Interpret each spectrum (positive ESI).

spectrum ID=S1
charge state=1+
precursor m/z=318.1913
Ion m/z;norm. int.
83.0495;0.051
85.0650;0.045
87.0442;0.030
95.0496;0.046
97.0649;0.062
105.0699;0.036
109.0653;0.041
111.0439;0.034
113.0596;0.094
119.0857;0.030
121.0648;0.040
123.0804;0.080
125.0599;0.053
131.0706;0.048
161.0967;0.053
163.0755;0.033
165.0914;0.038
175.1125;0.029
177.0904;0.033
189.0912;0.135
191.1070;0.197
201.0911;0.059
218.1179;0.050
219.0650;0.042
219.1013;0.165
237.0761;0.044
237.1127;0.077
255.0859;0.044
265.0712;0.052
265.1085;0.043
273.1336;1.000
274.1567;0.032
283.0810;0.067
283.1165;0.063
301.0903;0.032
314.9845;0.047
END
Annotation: Ion formula probably C15H28NO6+. Elutes at 2.4 min.
Assigned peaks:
83.0495 C5H7O+
85.0650 C5H9O+
95.0496 C6H7O+
97.0649 C6H9O+
109.0653 C7H9O+
113.0596 C6H9O2+
121.0648 C8H9O+
123.0804 C8H11O+
125.0599 C7H9O2+
131.0706 C6H11O3+
161.0967 C11H13O+
189.0912 C12H13O2+
191.1070 C12H15O2+
201.0911 C13H13O2+
218.1179 C13H16NO2+
219.1013 C13H15O3+ (loss of C2H13NO3)
237.1127 C13H17O4+ (loss of C2H11NO2)
273.1336 C13H21O6+ (loss of C2H7N)

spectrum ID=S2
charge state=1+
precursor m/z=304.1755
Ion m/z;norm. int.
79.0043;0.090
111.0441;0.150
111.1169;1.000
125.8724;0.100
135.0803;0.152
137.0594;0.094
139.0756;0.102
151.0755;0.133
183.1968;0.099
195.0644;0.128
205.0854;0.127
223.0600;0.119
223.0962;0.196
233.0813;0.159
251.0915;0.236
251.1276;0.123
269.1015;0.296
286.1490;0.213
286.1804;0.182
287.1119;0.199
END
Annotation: Fragments with one fitting formula: 139.0756 C8H11O2+, 111.1169 C8H15+, 111.0441 C6H7O2+. Ranked ion formulas (unconfirmed): C14H26NO6+ (39% of fragment height). Elutes at 2.7 min.

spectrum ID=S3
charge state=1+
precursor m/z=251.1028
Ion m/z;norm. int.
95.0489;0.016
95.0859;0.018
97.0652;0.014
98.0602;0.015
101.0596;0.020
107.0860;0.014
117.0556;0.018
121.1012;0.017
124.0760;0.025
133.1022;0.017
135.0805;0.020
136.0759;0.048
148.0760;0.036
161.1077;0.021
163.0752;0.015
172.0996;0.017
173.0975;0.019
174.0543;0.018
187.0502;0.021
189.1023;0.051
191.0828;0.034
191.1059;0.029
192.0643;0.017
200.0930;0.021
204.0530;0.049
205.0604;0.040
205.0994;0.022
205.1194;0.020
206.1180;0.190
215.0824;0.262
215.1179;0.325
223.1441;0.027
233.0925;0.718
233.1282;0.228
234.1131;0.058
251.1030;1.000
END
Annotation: Ion formula probably C12H15N2O4+. Elutes at 2.8 min.
Assigned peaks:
136.0759 C8H10NO+
148.0760 C9H10NO+
189.1023 C11H13N2O+ (loss of CH2O3)
205.0604 C10H9N2O3+ (loss of C2H6O)
215.0824 C12H11N2O2+ (loss of 2 H2O)
233.0925 C12H13N2O3+ (loss of H2O)
251.1030 C12H15N2O4+ precursor

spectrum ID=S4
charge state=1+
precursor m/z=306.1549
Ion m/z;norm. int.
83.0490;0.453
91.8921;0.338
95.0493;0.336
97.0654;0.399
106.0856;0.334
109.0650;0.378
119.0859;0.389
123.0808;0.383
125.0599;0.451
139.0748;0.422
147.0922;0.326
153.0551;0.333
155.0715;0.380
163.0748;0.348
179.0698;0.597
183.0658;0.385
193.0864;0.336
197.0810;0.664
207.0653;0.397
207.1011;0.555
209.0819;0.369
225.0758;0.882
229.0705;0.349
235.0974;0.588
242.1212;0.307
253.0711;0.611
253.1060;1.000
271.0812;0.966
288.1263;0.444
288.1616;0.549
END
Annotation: Ion formula probably C13H24NO7+. Elutes at 2.9 min.
Assigned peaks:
83.0490 C5H7O+
95.0493 C6H7O+
97.0654 C6H9O+
106.0856 C4H12NO2+
109.0650 C7H9O+
119.0859 C9H11+
123.0808 C8H11O+
125.0599 C7H9O2+
139.0748 C8H11O2+
153.0551 C8H9O3+
163.0748 C10H11O2+
179.0698 C10H11O3+
193.0864 C11H13O3+
197.0810 C10H13O4+
207.0653 C11H11O4+ (loss of C2H13NO3)
207.1011 C12H15O3+ (loss of CH9NO4)
209.0819 C11H13O4+ (loss of C2H11NO3)
225.0758 C11H13O5+ (loss of C2H11NO2)
229.0705 C10H13O6+ (loss of C3H11NO)
235.0974 C13H15O4+ (loss of H9NO3)

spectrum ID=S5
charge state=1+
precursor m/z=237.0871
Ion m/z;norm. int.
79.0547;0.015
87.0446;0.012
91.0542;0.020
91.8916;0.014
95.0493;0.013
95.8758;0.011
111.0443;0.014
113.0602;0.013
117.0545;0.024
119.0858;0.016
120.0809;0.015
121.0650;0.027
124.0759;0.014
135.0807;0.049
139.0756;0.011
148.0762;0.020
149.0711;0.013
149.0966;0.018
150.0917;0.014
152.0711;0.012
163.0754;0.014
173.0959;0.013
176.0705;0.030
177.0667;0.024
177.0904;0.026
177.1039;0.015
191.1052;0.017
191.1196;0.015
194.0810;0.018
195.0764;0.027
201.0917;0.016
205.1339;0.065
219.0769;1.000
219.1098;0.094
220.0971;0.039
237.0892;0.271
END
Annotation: [M+H]+ of C11H12N2O4; best candidate, uncertain: 3,5-Diacetamidobenzoic acid, CC(=O)Nc1cc(NC(C)=O)cc(C(=O)O)c1. Elutes at 2.9 min.
Possible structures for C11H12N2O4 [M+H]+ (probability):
3,5-Diacetamidobenzoic acid, CC(=O)Nc1cc(NC(C)=O)cc(C(=O)O)c1, p=0.50
other, p=0.50
Assigned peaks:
135.0807 C9H11O+
219.0769 C11H11N2O3+ (loss of H2O)
237.0892 C11H13N2O4+ precursor

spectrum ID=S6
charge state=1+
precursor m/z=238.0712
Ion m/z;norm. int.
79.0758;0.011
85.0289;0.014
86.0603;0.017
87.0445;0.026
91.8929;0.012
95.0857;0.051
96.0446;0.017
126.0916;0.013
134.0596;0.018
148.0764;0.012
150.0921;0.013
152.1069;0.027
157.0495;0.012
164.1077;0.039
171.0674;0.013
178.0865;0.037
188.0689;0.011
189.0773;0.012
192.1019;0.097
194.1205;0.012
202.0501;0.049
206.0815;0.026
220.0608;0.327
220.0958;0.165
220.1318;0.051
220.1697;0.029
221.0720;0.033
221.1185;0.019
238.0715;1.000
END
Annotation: Ion formula probably C11H12NO5+. Elutes at 3.1 min.

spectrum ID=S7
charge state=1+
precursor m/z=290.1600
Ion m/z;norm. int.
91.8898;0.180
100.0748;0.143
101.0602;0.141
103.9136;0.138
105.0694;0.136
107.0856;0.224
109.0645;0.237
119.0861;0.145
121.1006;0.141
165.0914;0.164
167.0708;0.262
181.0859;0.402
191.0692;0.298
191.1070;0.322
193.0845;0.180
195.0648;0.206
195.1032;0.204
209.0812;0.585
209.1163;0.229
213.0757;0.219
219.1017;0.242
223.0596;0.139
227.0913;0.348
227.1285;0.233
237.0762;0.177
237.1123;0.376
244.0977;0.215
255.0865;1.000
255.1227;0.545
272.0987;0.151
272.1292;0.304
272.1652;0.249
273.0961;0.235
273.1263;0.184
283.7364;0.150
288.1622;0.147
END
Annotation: Ion formula probably C13H24NO6+. This spectrum alone may not be enough to confirm it. Elutes at 3.4 min.

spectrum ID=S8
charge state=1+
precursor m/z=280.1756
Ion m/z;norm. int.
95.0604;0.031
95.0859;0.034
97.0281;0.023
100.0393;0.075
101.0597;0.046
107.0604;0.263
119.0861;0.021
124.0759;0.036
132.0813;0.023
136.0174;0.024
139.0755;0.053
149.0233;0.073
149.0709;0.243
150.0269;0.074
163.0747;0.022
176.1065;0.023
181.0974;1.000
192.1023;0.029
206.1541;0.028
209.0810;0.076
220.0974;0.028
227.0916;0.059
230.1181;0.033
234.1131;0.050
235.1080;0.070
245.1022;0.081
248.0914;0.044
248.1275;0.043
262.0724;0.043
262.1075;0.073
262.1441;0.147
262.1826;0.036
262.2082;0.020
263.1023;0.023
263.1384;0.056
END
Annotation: Ion formula probably C12H26NO6+. Another ion of the same compound would help confirm this. Elutes at 3.4 min.

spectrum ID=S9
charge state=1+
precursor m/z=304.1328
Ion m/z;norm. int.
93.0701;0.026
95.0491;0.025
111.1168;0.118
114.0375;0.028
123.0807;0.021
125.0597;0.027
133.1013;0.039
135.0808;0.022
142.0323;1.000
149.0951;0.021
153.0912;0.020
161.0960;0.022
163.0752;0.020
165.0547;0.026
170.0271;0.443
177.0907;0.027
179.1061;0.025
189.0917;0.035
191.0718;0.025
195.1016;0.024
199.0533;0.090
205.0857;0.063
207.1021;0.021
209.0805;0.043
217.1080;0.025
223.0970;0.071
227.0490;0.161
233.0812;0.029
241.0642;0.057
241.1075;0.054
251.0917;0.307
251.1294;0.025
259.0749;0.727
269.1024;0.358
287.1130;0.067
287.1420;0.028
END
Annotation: Precursor loses C2H7N to 259.0749. Ranked ion formulas (unconfirmed): C12H22N3O4S+ (68% of fragment height). Top candidate: [M+H]+ of C12H21N3O4S. If C12H22N3O4S+: assigned ions: 259.0749 C10H15N2O4S+, 241.0642 C10H13N2O3S+, 227.0490 C9H11N2O3S+, 209.0805 C11H13O4+, 199.0533 C8H11N2O2S+, 170.0271 C7H8NO2S+, 142.0323 C6H8NOS+, 111.1168 C8H15+. Elutes at 3.5 min.

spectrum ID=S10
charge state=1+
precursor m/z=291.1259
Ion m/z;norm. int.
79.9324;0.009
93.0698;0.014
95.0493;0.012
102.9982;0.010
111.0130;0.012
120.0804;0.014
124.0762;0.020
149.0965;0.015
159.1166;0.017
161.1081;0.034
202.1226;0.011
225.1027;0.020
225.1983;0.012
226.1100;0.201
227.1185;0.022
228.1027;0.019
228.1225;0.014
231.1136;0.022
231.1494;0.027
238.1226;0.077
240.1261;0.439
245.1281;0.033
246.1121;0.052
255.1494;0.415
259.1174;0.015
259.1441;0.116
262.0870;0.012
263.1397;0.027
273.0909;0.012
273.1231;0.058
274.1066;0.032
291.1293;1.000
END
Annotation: Precursor loses HCl to 255.1494. Ranked ion formulas (unconfirmed): C16H20ClN2O+ (54% of fragment height). Top candidate: [M+H]+ of C16H19ClN2O. If C16H20ClN2O+: peaks explained: 255.1494 C16H19N2O+, 231.1494 C14H19N2O+, 227.1185 C14H15N2O+, 161.1081 C10H13N2+, 124.0762 C7H10NO+. Elutes at 3.5 min.

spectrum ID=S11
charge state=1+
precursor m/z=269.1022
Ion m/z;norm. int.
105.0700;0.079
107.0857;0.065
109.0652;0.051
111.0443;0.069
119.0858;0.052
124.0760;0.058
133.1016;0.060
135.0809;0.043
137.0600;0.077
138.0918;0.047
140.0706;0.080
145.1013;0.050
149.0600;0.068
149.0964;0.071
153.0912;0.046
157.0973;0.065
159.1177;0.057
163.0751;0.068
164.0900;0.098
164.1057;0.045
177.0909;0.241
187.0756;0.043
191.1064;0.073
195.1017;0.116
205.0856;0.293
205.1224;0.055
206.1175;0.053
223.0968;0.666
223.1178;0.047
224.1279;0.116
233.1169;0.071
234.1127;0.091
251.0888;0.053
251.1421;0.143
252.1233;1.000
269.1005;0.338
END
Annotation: Ion C13H17O6+, likely [M+H]+ of C13H16O6; structure open. Elutes at 3.6 min.
Assigned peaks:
105.0700 C8H9+
107.0857 C8H11+
109.0652 C7H9O+
111.0443 C6H7O2+
119.0858 C9H11+
133.1016 C10H13+
135.0809 C9H11O+
137.0600 C8H9O2+
145.1013 C11H13+
149.0600 C9H9O2+
149.0964 C10H13O+
153.0912 C9H13O2+
163.0751 C10H11O2+
177.0909 C11H13O2+ (loss of C2H4O4)
187.0756 C12H11O2+ (loss of CH6O4)
191.1064 C12H15O2+ (loss of CH2O4)
195.1017 C11H15O3+ (loss of C2H2O3)
205.0856 C12H13O3+ (loss of CH2O2 + H2O)
223.0968 C12H15O4+ (loss of CH2O2)
269.1005 C13H17O6+ precursor

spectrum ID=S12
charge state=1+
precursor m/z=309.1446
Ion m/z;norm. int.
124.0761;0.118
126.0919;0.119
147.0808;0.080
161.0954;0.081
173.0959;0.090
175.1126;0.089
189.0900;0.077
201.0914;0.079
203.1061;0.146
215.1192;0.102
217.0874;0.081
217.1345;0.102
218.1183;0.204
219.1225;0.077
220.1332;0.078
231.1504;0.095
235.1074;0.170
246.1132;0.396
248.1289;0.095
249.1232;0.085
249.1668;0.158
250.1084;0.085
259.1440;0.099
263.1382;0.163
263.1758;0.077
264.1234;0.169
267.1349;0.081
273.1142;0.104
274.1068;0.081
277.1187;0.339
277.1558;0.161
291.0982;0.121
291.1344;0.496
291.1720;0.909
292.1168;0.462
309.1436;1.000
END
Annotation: Ion formula C15H21N2O5+; adduct and structure open. Elutes at 3.8 min.
Assigned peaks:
124.0761 C7H10NO+
126.0919 C7H12NO+
147.0808 C10H11O+
161.0954 C11H13O+
173.0959 C12H13O+
175.1126 C12H15O+
201.0914 C13H13O2+
203.1061 C13H15O2+
217.1345 C13H17N2O+ (loss of C2H4O4)
218.1183 C13H16NO2+ (loss of C2H5NO3)
220.1332 C13H18NO2+ (loss of C2H3NO3)
231.1504 C14H19N2O+ (loss of CH2O4)
235.1074 C12H15N2O3+ (loss of C3H6O2)
246.1132 C14H16NO3+ (loss of CH5NO2)
248.1289 C14H18NO3+ (loss of CH3NO2)
249.1232 C13H17N2O3+ (loss of C2H4O2)
250.1084 C13H16NO4+ (loss of C2H5NO)
264.1234 C14H18NO4+ (loss of CH3NO)
267.1349 C13H19N2O4+ (loss of C2H2O)
274.1068 C15H16NO4+ (loss of H2O + NH3)
277.1187 C14H17N2O4+ (loss of CH4O)
291.1344 C15H19N2O4+ (loss of H2O)
309.1436 C15H21N2O5+ precursor

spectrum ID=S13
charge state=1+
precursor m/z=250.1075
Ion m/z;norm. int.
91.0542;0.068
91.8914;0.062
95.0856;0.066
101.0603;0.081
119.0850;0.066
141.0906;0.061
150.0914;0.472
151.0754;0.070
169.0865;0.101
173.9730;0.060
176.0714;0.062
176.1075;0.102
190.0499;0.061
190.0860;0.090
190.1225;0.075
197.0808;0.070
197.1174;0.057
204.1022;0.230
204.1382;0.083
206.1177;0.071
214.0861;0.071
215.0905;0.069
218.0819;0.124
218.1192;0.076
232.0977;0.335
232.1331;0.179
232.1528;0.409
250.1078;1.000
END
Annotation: Ion C13H16NO4+, likely [M+H]+ of C13H15NO4; structure open. Elutes at 3.8 min.
Assigned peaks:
91.0542 C7H7+
95.0856 C7H11+
101.0603 C5H9O2+
119.0850 C9H11+
141.0906 C8H13O2+
150.0914 C9H12NO+
151.0754 C9H11O2+ (loss of C4H5NO2)
169.0865 C9H13O3+ (loss of C4H3NO)
176.0714 C10H10NO2+ (loss of C3H6O2)
176.1075 C11H14NO+ (loss of C2H2O3)
190.0499 C10H8NO3+ (loss of C3H8O)
190.0860 C11H12NO2+ (loss of C2H4O2)
197.0808 C10H13O4+ (loss of C3H3N)
204.1022 C12H14NO2+ (loss of CH2O2)
206.1177 C12H16NO2+ (loss of CO2)
214.0861 C13H12NO2+ (loss of 2 H2O)
218.0819 C12H12NO3+ (loss of CH4O)
232.0977 C13H14NO3+ (loss of H2O)
250.1078 C13H16NO4+ precursor

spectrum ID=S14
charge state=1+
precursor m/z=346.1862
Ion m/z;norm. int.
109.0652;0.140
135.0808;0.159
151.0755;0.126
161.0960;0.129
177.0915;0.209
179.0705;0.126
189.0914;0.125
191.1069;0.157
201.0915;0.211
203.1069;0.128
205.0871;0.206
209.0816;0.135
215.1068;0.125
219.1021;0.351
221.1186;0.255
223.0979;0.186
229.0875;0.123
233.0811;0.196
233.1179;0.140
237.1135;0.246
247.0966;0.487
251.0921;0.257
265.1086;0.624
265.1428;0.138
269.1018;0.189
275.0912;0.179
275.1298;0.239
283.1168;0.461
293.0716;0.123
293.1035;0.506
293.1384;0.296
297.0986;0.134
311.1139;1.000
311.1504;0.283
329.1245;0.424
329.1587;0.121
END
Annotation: Reads as calcium adduct ion (CaC11H31N4O4Na+). Elutes at 3.9 min.

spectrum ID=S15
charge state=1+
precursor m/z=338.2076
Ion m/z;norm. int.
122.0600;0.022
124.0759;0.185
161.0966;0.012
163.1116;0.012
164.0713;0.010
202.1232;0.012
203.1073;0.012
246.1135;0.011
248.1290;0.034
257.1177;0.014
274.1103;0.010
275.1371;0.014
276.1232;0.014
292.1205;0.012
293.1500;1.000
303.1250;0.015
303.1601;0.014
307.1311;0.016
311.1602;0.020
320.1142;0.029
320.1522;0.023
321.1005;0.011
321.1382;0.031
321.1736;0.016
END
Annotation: Precursor loses C2H7N to 293.1500. Ranked ion formulas (unconfirmed): C17H28N3O4+ (58% of fragment height). Top candidate: [M+H]+ of C17H27N3O4. If C17H28N3O4+: peaks explained: 293.1500 C15H21N2O4+, 124.0759 C7H10NO+. Elutes at 3.9 min.

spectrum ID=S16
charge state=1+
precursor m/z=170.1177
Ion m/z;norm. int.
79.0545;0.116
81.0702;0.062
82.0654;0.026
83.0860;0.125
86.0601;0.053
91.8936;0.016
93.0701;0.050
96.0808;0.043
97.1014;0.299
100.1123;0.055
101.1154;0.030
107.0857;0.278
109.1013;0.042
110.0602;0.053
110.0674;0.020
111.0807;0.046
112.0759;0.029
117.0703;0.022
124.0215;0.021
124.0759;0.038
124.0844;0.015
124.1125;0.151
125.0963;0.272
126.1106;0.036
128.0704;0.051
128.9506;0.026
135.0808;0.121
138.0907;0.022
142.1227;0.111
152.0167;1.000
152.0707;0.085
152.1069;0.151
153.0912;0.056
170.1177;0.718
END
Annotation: Ion formula C9H16NO2+; adduct and structure open. Elutes at 4.0 min.
Assigned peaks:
79.0545 C6H7+ (loss of C3H9NO2)
81.0702 C6H9+ (loss of C3H7NO2)
83.0860 C6H11+ (loss of C3H5NO2)
86.0601 C4H8NO+ (loss of C5H8O)
93.0701 C7H9+ (loss of C2H7NO2)
96.0808 C6H10N+ (loss of C3H6O2)
97.1014 C7H13+ (loss of C2H3NO2)
100.1123 C6H14N+ (loss of C3H2O2)
107.0857 C8H11+ (loss of CH5NO2)
109.1013 C8H13+ (loss of CH3NO2)
110.0602 C6H8NO+ (loss of C3H8O)
111.0807 C7H11O+ (loss of C2H5NO)
124.1125 C8H14N+ (loss of CH2O2)
125.0963 C8H13O+ (loss of CH3NO)
128.0704 C6H10NO2+ (loss of C3H6)
135.0808 C9H11O+ (loss of H2O + NH3)
142.1227 C8H16NO+ (loss of CO)
152.1069 C9H14NO+ (loss of H2O)
153.0912 C9H13O2+ (loss of NH3)
170.1177 C9H16NO2+ precursor

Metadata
Source given for the study: Ocean Environmental Samples
Acquired on: Q Exactive
Method: Q Exactive
Project: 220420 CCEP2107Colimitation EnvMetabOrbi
